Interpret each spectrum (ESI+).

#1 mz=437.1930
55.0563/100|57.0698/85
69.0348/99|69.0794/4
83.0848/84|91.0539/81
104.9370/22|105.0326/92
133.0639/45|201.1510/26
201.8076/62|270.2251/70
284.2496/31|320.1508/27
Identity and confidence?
Ion formula probably C24H30NaO6+. A better scan would help confirm this. Retention 9.2 min.

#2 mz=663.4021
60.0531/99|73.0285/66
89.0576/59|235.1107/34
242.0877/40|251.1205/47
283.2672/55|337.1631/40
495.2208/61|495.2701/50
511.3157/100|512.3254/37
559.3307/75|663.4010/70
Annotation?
Small ions: 73.0285 C3H5O2+. No formula scored well. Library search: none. Retention 9.1 min.

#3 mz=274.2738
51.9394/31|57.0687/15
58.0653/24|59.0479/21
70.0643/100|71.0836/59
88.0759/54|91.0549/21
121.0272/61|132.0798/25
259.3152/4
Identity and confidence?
Ion C16H36NO2+, likely [M+H]+ of C16H35NO2; structure open. Retention 9.2 min.

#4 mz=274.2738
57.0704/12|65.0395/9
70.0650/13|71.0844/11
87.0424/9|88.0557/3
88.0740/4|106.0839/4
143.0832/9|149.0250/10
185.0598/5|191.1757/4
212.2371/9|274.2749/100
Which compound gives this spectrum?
Ion C16H36NO2+, likely [M+H]+ of C16H35NO2; structure open. Retention 9.3 min.

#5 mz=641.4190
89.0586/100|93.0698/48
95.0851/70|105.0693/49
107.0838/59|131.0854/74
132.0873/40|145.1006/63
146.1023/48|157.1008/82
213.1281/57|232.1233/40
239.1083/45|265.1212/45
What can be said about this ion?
Small ions: 157.1008 C12H13+, 145.1006 C11H13+, 131.0854 C10H11+, 105.0693 C8H9+, 95.0851 C7H11+, 93.0698 C7H9+. No formula scored well. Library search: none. Retention 9.1 min.

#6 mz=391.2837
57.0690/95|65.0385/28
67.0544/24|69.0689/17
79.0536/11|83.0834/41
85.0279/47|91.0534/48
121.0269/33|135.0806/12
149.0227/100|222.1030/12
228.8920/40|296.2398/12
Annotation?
[M+H]+ of C24H38O4; a weak lead is Diisooctyl phthalate, CC(C)CCCCCOC(=O)c1ccccc1C(=O)OCCCCCC(C)C or something close to it. Retention 9.2 min.
Peaks:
  57.0690 = C4H9+
  65.0385 = C5H5+
  67.0544 = C5H7+
  69.0689 = C5H9+
  79.0536 = C6H7+
  85.0279 = C4H5O2+
  91.0534 = C7H7+
  135.0806 = C9H11O+
  149.0227 = C8H5O3+
Chance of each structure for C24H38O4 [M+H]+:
  Diisooctyl phthalate, CC(C)CCCCCOC(=O)c1ccccc1C(=O)OCCCCCC(C)C, p=11%
  Dioctyl Phthalate, CCCCCCCCOC(=O)c1ccccc1C(=O)OCCCCCCCC, p=9%
  CCCCCCC(C)OC(=O)c1ccccc1C(=O)OC(C)CCCCCC, p=6%
  CC(C)CCCCCCCOC(=O)c1ccccc1C(=O)OCCCC(C)C, p=5%
  none of these, p=69%

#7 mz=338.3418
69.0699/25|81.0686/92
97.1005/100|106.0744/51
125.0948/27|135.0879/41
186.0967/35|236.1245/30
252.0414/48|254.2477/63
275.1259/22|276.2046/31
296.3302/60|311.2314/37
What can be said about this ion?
Ion formula probably C22H44NO+. Much of the strong signal is not assigned to this ion. Retention 9.2 min.

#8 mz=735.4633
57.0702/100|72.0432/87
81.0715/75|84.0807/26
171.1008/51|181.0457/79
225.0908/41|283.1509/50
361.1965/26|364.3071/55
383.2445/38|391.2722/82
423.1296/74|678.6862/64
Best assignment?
Small ions: 84.0807 C5H10N+, 57.0702 C4H9+. Possible markers: 84.0807 (lysine or pipecolate immonium). No formula scored well. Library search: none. Retention 9.2 min.

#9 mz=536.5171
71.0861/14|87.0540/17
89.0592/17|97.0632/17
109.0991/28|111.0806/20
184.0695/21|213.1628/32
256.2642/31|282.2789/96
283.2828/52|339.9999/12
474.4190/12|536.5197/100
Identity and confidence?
Small ions: 111.0806 C7H11O+, 89.0592 C4H9O2+, 71.0861 C5H11+. Possible markers: 89.0592 (polyethylene glycol unit). No formula scored well. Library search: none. Retention 9.3 min.

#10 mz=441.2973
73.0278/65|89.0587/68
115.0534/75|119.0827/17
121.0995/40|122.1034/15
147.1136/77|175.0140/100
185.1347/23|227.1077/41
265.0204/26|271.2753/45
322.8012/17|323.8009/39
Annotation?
Ion formula probably C26H42NaO4+. Likely class: Steroids and steroid derivatives. Retention 9.3 min.
Peaks:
  73.0278 = C3H5O2+
  115.0534 = C9H7+
  227.1077 = C15H15O2+

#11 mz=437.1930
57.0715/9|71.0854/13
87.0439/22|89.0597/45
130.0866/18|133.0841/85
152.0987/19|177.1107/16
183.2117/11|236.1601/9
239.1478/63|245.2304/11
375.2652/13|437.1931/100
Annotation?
Ion formula probably C24H30NaO6+. A better scan would help confirm this. Retention 9.2 min.

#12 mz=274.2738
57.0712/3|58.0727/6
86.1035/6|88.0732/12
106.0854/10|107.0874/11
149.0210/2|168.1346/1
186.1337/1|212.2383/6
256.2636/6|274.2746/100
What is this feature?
Ion C16H36NO2+, likely [M+H]+ of C16H35NO2; structure open. Retention 9.1 min.

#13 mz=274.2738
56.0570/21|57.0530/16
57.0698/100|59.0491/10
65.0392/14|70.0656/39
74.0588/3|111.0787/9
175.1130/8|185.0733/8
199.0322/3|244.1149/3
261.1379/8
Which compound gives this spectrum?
[M+H]+ of C16H35NO2; a weak lead is Lauryldiethanolamine, CCCCCCCCCCCCN(CCO)CCO or something close to it. Retention 9.4 min.
Peaks:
  57.0698 = C4H9+
  59.0491 = C3H7O+
  65.0392 = C5H5+
  70.0656 = C4H8N+
Chance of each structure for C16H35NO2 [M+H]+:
  Lauryldiethanolamine, CCCCCCCCCCCCN(CCO)CCO, p=44%
  none of these, p=56%

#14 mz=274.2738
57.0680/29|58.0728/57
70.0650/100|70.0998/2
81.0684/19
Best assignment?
Ion formula probably C16H36NO2+. Retention 9.3 min.

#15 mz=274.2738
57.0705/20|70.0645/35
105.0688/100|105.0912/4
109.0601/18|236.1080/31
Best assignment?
Ion formula probably C16H36NO2+. Retention 9.1 min.

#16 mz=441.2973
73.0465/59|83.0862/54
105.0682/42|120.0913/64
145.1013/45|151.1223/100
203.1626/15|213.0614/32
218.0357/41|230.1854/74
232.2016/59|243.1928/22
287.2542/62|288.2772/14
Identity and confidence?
Ion formula C26H42NaO4+; adduct and structure open. A better scan would help confirm this. Retention 9.3 min.

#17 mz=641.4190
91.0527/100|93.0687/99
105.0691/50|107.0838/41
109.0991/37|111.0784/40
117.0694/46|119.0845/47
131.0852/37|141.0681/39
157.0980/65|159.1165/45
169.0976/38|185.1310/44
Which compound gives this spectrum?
Small ions: 159.1165 C12H15+, 131.0852 C10H11+, 117.0694 C9H9+, 105.0691 C8H9+. No formula scored well. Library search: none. Retention 9.1 min.

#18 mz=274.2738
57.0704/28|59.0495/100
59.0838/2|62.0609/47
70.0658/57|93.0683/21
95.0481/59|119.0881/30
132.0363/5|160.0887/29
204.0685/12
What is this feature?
Ion formula C16H36NO2+; adduct and structure open. Retention 9.1 min.
Peaks:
  57.0704 = C4H9+
  59.0495 = C3H7O+
  62.0609 = C2H8NO+
  70.0658 = C4H8N+
Chance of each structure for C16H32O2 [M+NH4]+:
  Ethyl myristate, CCCCCCCCCCCCCC(=O)OCC, p=30%
  Butyl laurate, CCCCCCCCCCCC(=O)OCCCC, p=12%
  Octyl octanoate, CCCCCCCCOC(=O)CCCCCCC, p=7%
  heptyl 7-methyloctanoate, CCCCCCCOC(=O)CCCCCC(C)C, p=4%
  none of these, p=47%

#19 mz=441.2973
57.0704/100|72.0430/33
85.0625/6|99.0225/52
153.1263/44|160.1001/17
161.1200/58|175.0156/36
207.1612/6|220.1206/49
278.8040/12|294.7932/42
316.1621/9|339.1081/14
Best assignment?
[M+Na]+ of C26H42O4; a weak lead is Diisononyl phthalate, CC(C)CCCCCCOC(=O)c1ccccc1C(=O)OCCCCCCC(C)C or something close to it. Likely class: Benzene and substituted derivatives. A better scan would help confirm this. Retention 9.3 min.
Peaks:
  57.0704 = C4H9+
  153.1263 = C10H17O+
Chance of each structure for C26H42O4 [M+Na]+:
  Diisononyl phthalate, CC(C)CCCCCCOC(=O)c1ccccc1C(=O)OCCCCCCC(C)C, p=41%
  Bis(3,5,5-trimethylhexyl) phthalate, CC(CCOC(=O)c1ccccc1C(=O)OCCC(C)CC(C)(C)C)CC(C)(C)C, p=14%
  bis(2-ethylheptyl) benzene-1,2-dicarboxylate, CCCCCC(CC)COC(=O)c1ccccc1C(=O)OCC(CC)CCCCC, p=6%
  bis(2,4-dimethylheptyl) benzene-1,2-dicarboxylate, CCCC(C)CC(C)COC(=O)c1ccccc1C(=O)OCC(C)CC(C)CCC, p=5%
  Dinonyl phthalate, CCCCCCCCCOC(=O)c1ccccc1C(=O)OCCCCCCCCC, p=5%
  none of these, p=29%

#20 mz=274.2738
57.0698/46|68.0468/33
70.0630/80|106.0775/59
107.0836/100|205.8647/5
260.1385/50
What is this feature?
Ion formula C16H36NO2+; adduct and structure open. Much of the strong signal is not assigned to this ion. Retention 9.2 min.

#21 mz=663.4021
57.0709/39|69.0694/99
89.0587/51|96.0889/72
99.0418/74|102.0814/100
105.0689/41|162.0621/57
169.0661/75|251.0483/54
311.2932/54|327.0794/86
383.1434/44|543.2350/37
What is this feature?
Small ions: 105.0689 C8H9+, 89.0587 C4H9O2+, 69.0694 C5H9+. Possible markers: 89.0587 (polyethylene glycol unit). No formula scored well. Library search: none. Retention 9.1 min.

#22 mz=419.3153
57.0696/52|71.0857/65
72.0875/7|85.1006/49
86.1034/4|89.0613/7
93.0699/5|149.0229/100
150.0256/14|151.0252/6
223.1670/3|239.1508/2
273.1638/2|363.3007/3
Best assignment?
Formula candidates: C26H43O4+ 0.82. The first would be C26H42O4 as [M+H]+. Under C26H43O4+: assigned ions: 149.0229 C8H5O3+, 93.0699 C7H9+, 85.1006 C6H13+, 71.0857 C5H11+, 57.0696 C4H9+. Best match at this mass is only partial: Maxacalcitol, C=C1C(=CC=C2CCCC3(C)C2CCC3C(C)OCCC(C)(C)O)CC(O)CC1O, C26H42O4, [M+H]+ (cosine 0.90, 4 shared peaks). Retention 9.2 min.

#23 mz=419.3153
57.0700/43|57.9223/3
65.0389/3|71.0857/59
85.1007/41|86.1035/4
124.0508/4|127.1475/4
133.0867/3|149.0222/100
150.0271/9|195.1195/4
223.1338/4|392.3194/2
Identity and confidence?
Small ions: 85.1007 C6H13+, 71.0857 C5H11+, 57.0700 C4H9+. No formula scored well. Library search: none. Retention 9.1 min.

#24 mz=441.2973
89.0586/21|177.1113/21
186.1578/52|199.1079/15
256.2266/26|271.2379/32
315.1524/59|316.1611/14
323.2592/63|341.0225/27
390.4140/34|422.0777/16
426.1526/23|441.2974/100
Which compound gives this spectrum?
Ion formula probably C26H42NaO4+. Retention 9.3 min.

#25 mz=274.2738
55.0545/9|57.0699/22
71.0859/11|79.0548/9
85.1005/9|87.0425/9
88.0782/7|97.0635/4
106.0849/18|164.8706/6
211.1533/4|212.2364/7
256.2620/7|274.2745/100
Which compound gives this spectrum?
Ion C16H36NO2+, likely [M+H]+ of C16H35NO2; structure open. Retention 9.2 min.
Peaks:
  55.0545 = C4H7+
  57.0699 = C4H9+
  71.0859 = C5H11+
  79.0548 = C6H7+
  85.1005 = C6H13+
  212.2364 = C14H30N+
  256.2620 = C16H34NO+
  274.2745 = C16H36NO2+ precursor
Chance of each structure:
  Lauryldiethanolamine, CCCCCCCCCCCCN(CCO)CCO as [M+H]+, p=17%
  Palmitic acid, CCCCCCCCCCCCCCCC(=O)O as [M+NH4]+, p=7%
  Methyl pentadecanoate, CCCCCCCCCCCCCCC(=O)OC as [M+NH4]+, p=4%
  none of these, p=72%

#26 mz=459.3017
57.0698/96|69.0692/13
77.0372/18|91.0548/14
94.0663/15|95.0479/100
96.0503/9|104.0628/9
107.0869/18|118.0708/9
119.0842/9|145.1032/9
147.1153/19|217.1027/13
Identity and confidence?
Ion formula probably C28H44O3P+. A better scan would help confirm this. Retention 9.1 min.

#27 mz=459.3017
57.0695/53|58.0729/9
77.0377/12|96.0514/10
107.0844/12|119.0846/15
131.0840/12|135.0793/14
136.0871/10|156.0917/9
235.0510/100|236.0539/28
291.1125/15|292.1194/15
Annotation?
Ion formula probably C28H44O3P+. Retention 9.1 min.
Peaks:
  57.0695 = C4H9+
  77.0377 = C6H5+
  119.0846 = C9H11+
  235.0510 = C12H12O3P+
Chance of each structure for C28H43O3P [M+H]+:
  bis(4-tert-butylphenyl) 2-ethylhexyl phosphite, CCCCC(CC)COP(Oc1ccc(C(C)(C)C)cc1)Oc1ccc(C(C)(C)C)cc1, p=8%
  bis(2-tert-butylphenyl) octyl phosphite, CCCCCCCCOP(Oc1ccccc1C(C)(C)C)Oc1ccccc1C(C)(C)C, p=5%
  bis(4-tert-butylphenyl) octyl phosphite, CCCCCCCCOP(Oc1ccc(C(C)(C)C)cc1)Oc1ccc(C(C)(C)C)cc1, p=3%
  (4-tert-butylphenyl) dodecyl phenyl phosphite, CCCCCCCCCCCCOP(Oc1ccccc1)Oc1ccc(C(C)(C)C)cc1, p=3%
  none of these, p=81%

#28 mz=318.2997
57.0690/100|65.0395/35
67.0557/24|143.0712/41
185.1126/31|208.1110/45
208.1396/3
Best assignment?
Ion formula C18H40NO3+; adduct and structure open. Retention 9.3 min.

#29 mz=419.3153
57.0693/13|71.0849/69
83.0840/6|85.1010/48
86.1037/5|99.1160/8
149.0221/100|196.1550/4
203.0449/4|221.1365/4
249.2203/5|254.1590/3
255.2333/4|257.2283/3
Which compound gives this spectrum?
Ion C26H43O4+, likely [M+H]+ of C26H42O4; structure open. Likely class: Benzene and substituted derivatives. A better scan would help confirm this. Retention 9.1 min.
Peaks:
  57.0693 = C4H9+
  71.0849 = C5H11+
  85.1010 = C6H13+
  99.1160 = C7H15+
  249.2203 = C17H29O+
Chance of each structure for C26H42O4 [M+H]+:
  Diisononyl phthalate, CC(C)CCCCCCOC(=O)c1ccccc1C(=O)OCCCCCCC(C)C, p=10%
  Octyl decyl phthalate, CCCCCCCCCCOC(=O)c1ccccc1C(=O)OCCCCCCCC, p=4%
  none of these, p=86%

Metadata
Source: Tunicata
Acquired on: 6545 Q-TOF LC/MS
Study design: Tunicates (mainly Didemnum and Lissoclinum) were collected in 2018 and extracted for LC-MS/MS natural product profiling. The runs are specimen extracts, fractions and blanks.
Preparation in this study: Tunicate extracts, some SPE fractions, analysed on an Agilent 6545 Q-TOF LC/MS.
Method: Agilent 6545 Q-TOF LC/MS
Material: tunicate
Title: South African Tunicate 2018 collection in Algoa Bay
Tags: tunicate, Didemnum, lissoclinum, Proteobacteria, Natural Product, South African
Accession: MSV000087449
